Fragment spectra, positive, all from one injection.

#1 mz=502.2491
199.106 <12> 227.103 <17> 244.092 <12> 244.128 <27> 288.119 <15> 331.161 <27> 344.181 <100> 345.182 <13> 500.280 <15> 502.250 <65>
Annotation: Not annotated. Elutes at 108 s.

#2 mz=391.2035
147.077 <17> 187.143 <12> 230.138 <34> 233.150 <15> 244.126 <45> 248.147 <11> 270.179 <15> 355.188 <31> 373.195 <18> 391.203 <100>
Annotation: Neutral losses: H2O to 373.195. Elutes at 109 s.

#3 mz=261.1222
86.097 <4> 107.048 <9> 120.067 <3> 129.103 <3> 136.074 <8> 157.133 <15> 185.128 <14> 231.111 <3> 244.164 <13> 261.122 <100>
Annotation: Composition C14H17N2O3+; not identified further. A better scan would help confirm this. Elutes at 110 s.

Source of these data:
Source: Staphylococcus capitis
MS platform: maXis
Study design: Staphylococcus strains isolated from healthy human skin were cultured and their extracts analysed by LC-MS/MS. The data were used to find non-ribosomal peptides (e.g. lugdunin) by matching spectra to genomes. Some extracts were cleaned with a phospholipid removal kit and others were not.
Material: bacterial culture supernatant extract
Setting: healthy human skin isolate
Extract: methanol
Medium: Tryptic Soy Broth
Data set: Staphylococcus healthy skin isolates
Accession: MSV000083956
